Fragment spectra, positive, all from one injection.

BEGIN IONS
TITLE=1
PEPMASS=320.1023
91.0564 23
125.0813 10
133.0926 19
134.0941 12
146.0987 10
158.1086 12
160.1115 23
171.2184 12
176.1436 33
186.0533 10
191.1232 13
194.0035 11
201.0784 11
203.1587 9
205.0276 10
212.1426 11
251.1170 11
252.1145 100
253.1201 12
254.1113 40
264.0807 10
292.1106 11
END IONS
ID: Best ion formula, uncertain: C15H20ClNNaO3+. Class: Carboxylic acids and derivatives. Eluted at 618 s.
Fragment ions: 134.0941 C7H13NNa+; 158.1086 C12H14+•; 160.1115 C11H14N+; 176.1436 C12H18N+; 186.0533 C9H9NNaO2+; 212.1426 C15H18N+; 252.1145 C14H19ClNO+

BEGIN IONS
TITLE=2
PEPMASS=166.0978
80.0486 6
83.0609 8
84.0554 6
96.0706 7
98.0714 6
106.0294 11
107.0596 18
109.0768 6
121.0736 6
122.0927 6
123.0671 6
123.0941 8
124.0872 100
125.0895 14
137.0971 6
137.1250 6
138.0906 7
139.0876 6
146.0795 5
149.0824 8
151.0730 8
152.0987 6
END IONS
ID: Best ion formula, uncertain: C8H12N3O+. Eluted at 621 s.
Fragment ions: 80.0486 C5H6N+; 83.0609 C4H7N2+; 84.0554 C3H6N3+; 98.0714 C4H8N3+; 106.0294 C6H4NO+; 107.0596 C6H7N2+; 109.0768 C6H9N2+; 124.0872 C6H10N3+

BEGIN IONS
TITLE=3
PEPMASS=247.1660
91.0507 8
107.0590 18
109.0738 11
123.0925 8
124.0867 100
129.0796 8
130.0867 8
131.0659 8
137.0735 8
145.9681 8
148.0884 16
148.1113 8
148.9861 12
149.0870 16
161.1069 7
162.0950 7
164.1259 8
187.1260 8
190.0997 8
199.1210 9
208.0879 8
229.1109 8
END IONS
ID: Best ion formula, uncertain: C12H19N6+. A better scan would help confirm this. Eluted at 628 s.
Fragment ions: 123.0925 C7H11N2+; 124.0867 C6H10N3+; 161.1069 C10H13N2+

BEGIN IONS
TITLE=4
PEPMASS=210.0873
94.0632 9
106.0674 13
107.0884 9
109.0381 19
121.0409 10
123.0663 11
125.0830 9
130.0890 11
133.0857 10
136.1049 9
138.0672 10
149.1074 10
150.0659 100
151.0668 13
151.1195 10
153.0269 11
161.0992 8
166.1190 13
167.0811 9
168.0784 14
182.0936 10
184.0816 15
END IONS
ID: Ion C9H12N3O3+, likely [M+H]+ of C9H11N3O3; structure open. Eluted at 628 s.

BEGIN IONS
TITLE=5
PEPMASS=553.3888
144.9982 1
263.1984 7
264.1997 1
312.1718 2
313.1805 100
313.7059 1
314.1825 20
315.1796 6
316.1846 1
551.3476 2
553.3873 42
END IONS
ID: Ion C30H58NaO5S+, likely [M+Na]+ of C30H58O5S; structure open. Eluted at 631 s.
Fragment ions: 263.1984 C15H28NaO2+; 313.1805 C15H30NaO3S+; 553.3873 C30H58NaO5S+ (precursor)
Ranked candidates for C30H58O5S [M+Na]+: Didodecyl 3,3'-sulphinylbispropionate, CCCCCCCCCCCCOC(=O)CC[S+]([O-])CCC(=O)OCCCCCCCCCCCC 0.37; none of these 0.63

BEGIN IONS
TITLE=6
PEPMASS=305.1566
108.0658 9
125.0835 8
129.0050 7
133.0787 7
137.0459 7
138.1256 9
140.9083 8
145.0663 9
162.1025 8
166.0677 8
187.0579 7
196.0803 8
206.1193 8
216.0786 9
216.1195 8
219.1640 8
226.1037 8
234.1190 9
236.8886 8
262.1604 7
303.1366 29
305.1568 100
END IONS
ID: By mass alone: 162.1025 C9H12N3+, 137.0459 C5H5N4O+, 108.0658 C3H10NO3+. No confident formula. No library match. Eluted at 636 s.

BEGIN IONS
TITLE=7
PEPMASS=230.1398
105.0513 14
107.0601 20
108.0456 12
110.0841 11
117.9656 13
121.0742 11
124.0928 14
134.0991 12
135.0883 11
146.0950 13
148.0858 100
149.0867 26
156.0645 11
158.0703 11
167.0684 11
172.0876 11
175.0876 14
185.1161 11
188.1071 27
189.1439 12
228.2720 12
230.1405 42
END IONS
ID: Best ion formula, uncertain: C12H16N5+. The call may need more than this one scan. Eluted at 645 s.

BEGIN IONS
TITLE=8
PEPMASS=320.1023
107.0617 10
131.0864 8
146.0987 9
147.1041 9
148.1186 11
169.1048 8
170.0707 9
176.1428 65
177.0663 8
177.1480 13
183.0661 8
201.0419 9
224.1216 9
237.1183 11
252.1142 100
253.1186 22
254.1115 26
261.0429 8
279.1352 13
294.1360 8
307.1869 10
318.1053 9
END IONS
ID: By mass alone: 170.0707 C10H8N3+. No confident formula. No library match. Eluted at 650 s.

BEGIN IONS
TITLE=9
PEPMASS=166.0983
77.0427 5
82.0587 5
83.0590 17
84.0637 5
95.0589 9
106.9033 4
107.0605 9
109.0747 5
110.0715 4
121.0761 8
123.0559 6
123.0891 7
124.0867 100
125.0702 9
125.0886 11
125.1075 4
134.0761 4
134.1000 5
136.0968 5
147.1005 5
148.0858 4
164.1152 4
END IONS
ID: Ion C8H12N3O+, likely [M+H]+ of C8H11N3O; structure open. A better scan would help confirm this. Eluted at 653 s.
Fragment ions: 107.0605 C6H7N2+; 110.0715 C5H8N3+; 121.0761 C7H9N2+; 123.0559 C6H7N2O+; 124.0867 C6H10N3+; 125.0702 C6H9N2O+

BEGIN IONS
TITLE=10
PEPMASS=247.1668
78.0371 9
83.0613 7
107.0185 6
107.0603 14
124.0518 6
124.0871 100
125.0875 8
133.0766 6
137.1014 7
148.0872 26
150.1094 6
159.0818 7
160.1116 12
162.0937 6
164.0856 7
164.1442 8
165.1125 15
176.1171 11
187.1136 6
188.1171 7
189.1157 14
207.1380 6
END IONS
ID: Best ion formula, uncertain: C12H19N6+. A better scan would help confirm this. Eluted at 655 s.
Fragment ions: 83.0613 C4H7N2+; 107.0603 C6H7N2+; 124.0871 C6H10N3+; 133.0766 C8H9N2+; 148.0872 C8H10N3+; 165.1125 C8H13N4+

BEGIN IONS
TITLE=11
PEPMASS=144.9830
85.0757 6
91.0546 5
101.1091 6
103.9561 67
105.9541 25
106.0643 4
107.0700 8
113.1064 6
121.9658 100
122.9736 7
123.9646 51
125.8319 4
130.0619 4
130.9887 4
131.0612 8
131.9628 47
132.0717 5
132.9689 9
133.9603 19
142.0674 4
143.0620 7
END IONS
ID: Likely inorganic or metal-containing ion. Eluted at 660 s.

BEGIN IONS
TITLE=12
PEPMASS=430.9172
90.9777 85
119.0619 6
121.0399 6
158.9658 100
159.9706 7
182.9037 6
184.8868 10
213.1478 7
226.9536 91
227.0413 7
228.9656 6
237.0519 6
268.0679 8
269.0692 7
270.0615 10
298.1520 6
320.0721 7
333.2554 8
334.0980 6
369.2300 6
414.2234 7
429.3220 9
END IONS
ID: Likely inorganic or metal-containing ion. Eluted at 661 s.

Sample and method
Species: Rattus norvegicus
MS platform: maXis
Study design: Fecal metabolomics of male F344 rats fed a control diet or a prebiotic Test diet, sampled at postnatal days 70 and 91. Some rats were exposed to inescapable tail shock stress before the second sampling. The study asks whether diet and stress change the fecal metabolome.
Preparation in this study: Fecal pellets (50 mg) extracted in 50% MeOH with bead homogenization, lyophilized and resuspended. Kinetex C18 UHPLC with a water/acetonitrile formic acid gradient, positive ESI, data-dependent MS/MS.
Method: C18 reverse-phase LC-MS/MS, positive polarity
Material: feces
Data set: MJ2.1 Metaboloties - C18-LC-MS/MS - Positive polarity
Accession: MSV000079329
